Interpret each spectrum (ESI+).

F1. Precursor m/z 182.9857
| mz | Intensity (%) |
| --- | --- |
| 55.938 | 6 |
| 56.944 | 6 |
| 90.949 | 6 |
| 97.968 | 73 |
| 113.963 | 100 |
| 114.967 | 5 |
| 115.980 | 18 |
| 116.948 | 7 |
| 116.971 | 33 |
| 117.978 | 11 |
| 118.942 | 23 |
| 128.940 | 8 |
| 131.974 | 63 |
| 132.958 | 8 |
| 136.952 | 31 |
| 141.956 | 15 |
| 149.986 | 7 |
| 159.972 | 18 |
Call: Reads as inorganic or metal-containing ion. Confidence 0.80. It comes off at 13.4 min.

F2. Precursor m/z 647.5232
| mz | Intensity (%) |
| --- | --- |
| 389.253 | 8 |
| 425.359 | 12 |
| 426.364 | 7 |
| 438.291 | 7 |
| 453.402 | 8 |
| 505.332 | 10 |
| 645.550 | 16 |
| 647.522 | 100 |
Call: Best ion formula, uncertain: C38H72NaO6+. It comes off at 11.4 min.

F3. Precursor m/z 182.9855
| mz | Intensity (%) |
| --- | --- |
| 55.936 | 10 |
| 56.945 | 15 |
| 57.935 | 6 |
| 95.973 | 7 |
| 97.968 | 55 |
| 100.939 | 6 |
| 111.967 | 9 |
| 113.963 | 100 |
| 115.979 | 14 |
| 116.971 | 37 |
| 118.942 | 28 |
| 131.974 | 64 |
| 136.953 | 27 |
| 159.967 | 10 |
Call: Reads as inorganic or metal-containing ion. Confidence 0.80. It comes off at 13.5 min.

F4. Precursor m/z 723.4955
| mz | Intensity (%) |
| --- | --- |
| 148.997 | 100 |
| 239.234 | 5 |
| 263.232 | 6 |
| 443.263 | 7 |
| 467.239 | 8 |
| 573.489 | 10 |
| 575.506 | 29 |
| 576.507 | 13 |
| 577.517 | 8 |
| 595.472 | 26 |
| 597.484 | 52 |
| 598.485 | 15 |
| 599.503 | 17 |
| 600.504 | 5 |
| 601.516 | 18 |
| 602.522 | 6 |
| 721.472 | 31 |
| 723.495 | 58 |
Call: Best ion formula, uncertain: C41H72O8P+. This scan alone may not settle the call. It comes off at 11.2 min.

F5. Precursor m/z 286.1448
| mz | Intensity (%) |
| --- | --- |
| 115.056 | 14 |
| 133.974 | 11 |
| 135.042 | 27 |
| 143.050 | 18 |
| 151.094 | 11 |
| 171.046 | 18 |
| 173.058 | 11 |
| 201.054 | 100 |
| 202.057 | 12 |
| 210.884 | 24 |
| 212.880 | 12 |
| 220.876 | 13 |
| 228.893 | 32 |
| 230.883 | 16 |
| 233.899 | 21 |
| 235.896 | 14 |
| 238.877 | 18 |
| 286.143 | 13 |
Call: Best ion formula, uncertain: C17H20NO3+. This scan alone may not settle the call. Much of the strong signal is not assigned to this ion. It comes off at 11.0 min.

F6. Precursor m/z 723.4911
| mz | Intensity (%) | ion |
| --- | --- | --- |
| 148.998 | 100 | C2H7NaO4P+ |
| 239.241 | 6 |  |
| 263.240 | 9 |  |
| 443.264 | 9 |  |
| 461.268 | 8 | C23H42O7P+ |
| 467.242 | 8 |  |
| 573.495 | 6 |  |
| 575.505 | 29 | C37H67O4+ loss of C2H6NaO4P |
| 576.514 | 8 |  |
| 577.516 | 13 |  |
| 595.466 | 19 |  |
| 596.479 | 10 |  |
| 597.484 | 58 |  |
| 598.490 | 20 |  |
| 599.505 | 20 |  |
| 601.520 | 13 |  |
| 721.474 | 23 |  |
| 723.492 | 65 | C39H73NaO8P+ precursor |
Call: Tentatively CCCCCC=CCC=CCCCCCCCC(=O)OCC(COP(=O)(O)OCC)OC(=O)CCCCCCCCCCCCCCC or a related isomer (C39H73O8P, [M+Na]+). This scan alone may not settle the call. Confidence 0.51. It comes off at 11.2 min.
Ranked candidates for C39H73O8P [M+Na]+: 30% 1-palmitoyl-2-linoleoyl-glycero-3-phosphoethanol, CCCCCC=CCC=CCCCCCCCC(=O)OC(COC(=O)CCCCCCCCCCCCCCC)COP(=O)(O)OCC | 16% CCCCCC=CCC=CCCCCCCCC(=O)OCC(COP(=O)(O)OCC)OC(=O)CCCCCCCCCCCCCCC | 4% CCCCCC=CCC=CCCCCCCCC(=O)OC(COC(=O)C(C)CCCCCCCCCCCCC)COP(=O)(O)OCC | 50% something else

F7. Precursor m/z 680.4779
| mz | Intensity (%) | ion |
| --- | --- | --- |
| 439.205 | 26 | C26H32O4P+ |
| 495.266 | 72 | C30H40O4P+ loss of C12H27N |
| 496.265 | 33 |  |
| 551.331 | 100 | C34H48O4P+ loss of C8H19N |
| 552.334 | 80 | C34H49O4P+• |
| 607.393 | 65 | C38H56O4P+ loss of C4H11N |
| 608.387 | 33 | C37H55NO4P+ loss of C5H12 |
| 663.451 | 58 | C42H64O4P+ loss of NH3 |
| 664.463 | 33 | C42H65O4P+• |
| 677.404 | 46 |  |
| 677.456 | 22 |  |
Call: Best ion formula, uncertain: C42H67NO4P+. Class: Organic phosphoric acids and derivatives. Confidence 0.86. It comes off at 11.8 min.

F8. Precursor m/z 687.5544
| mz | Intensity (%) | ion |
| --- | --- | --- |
| 383.317 | 13 | C23H43O4+ |
| 405.303 | 6 |  |
| 406.298 | 3 |  |
| 439.385 | 3 |  |
| 465.396 | 3 |  |
| 521.463 | 7 |  |
| 522.459 | 3 |  |
| 543.436 | 4 | C33H60NaO4+ loss of C8H16O2 |
| 544.444 | 3 |  |
| 687.553 | 100 | C41H76NaO6+ precursor |
Call: C41H76NaO6+; most likely C41H76O6 as [M+Na]+. No structure assigned. Confidence 0.93. It comes off at 12.3 min.

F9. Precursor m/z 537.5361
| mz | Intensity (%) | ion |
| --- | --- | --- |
| 281.295 | 13 | C18H37N2+ |
| 282.280 | 100 | C18H36NO+ |
| 283.282 | 23 |  |
| 299.306 | 26 | C18H39N2O+ |
| 537.538 | 5 | C34H69N2O2+ precursor |
Call: Tentatively N-[2-(hexadecanoylamino)ethyl]hexadecanamide, CCCCCCCCCCCCCCCC(=O)NCCNC(=O)CCCCCCCCCCCCCCC or a related isomer (C34H68N2O2, [M+H]+). Confidence 0.68. It comes off at 12.0 min.
Ranked candidates for C34H68N2O2 [M+H]+: 68% N-[2-(hexadecanoylamino)ethyl]hexadecanamide, CCCCCCCCCCCCCCCC(=O)NCCNC(=O)CCCCCCCCCCCCCCC | 32% something else

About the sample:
MS platform: maXis
Method: C18 RP-UHPLC positive maXis
Run type: blank
Data set: GFOP - Food - Plate16 fruit/veg
Keywords: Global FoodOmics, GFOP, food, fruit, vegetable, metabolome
